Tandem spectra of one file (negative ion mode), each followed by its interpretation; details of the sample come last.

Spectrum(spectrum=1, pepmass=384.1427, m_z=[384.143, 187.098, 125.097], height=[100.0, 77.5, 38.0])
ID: Tentatively the lipid LPE 9:1;O2 (C14H28NO9P, [M-H]-). Confidence 0.82.

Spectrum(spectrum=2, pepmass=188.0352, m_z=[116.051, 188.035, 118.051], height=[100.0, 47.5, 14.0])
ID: Likely formula C10H7NO3 ([M-H]-, ion C10H6NO3-). Confidence 0.98.
Candidates for C10H7NO3 [M-H]-, with the chance of each: 3-Indoleglyoxylic acid, O=C(O)C(=O)c1c[nH]c2ccccc12 (16%) | O=C(O)c1cc2ccccc2[nH]c1=O (5%) | not listed (79%)

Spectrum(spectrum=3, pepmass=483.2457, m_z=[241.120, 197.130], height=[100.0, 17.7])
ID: Ion formula probably C22H35N4O8-. Confidence 0.88.

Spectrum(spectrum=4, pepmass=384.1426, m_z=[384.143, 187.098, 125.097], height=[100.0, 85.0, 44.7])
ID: Tentatively the lipid LPE 9:1;O2 (C14H28NO9P, [M-H]-). Confidence 0.82.

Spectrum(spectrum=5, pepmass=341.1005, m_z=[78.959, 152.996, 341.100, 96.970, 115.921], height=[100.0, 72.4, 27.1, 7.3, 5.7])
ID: Tentatively the lipid LPA 9:1;O2 (C12H23O9P, [M-H]-). Confidence 0.61.

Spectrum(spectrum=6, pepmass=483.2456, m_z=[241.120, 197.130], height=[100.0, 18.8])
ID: Ion formula probably C22H35N4O8-. Confidence 0.88.

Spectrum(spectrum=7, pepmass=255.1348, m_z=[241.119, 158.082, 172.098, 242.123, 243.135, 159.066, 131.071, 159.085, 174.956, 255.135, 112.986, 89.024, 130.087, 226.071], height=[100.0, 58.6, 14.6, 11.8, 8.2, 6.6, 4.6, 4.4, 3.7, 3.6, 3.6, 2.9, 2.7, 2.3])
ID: Likely formula C12H20N2O4 ([M-H]-, ion C12H19N2O4-). Class: Carboxylic acids and derivatives. A better scan would help confirm this. Confidence 0.93.

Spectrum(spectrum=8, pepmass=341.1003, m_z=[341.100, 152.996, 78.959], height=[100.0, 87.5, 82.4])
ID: Tentatively the lipid LPA 9:1;O2 (C12H23O9P, [M-H]-). Confidence 0.57.

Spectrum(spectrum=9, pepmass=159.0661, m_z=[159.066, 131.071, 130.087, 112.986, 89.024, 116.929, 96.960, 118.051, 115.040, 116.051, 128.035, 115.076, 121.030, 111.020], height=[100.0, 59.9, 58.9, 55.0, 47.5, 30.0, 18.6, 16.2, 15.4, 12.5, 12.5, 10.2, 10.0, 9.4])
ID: Ion formula probably C7H11O4-.

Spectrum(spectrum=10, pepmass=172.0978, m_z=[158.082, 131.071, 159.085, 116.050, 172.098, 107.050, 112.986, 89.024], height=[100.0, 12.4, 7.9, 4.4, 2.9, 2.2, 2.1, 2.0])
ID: Ion formula probably C8H14NO3-. Confidence 0.78.

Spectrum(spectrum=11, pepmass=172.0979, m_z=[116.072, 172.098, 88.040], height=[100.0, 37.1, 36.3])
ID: Likely formula C8H15NO3 ([M-H]-, ion C8H14NO3-). Class: Carboxylic acids and derivatives. Confidence 0.97.

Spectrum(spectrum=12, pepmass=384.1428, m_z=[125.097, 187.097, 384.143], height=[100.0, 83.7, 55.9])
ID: Tentatively the lipid LPE 9:1;O2 (C14H28NO9P, [M-H]-). Confidence 0.82.

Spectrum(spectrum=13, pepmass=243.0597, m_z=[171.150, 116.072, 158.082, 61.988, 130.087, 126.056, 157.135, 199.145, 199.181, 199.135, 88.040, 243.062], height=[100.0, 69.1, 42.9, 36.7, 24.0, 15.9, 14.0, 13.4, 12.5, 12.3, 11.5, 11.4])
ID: Fragments with one fitting formula: 116.072 C5H10NO2-, 88.040 C3H6NO2-.

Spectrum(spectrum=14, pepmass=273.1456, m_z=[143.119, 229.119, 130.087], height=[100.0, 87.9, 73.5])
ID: Likely formula C12H22N2O5 ([M-H]-, ion C12H21N2O5-). Class: Carboxylic acids and derivatives. Confidence 1.00.
Candidates for C12H22N2O5 [M-H]-, with the chance of each: CCC(C)C(NC(=O)C(NC(C)=O)C(C)O)C(=O)O (in silico) (7%) | CC(=O)NC(C(=O)NC(CC(C)C)C(=O)O)C(C)O (in silico) (3%) | not listed (90%)

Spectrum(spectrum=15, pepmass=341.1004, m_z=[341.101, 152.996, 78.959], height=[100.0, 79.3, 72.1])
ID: Tentatively the lipid LPA 9:1;O2 (C12H23O9P, [M-H]-). Confidence 0.57.
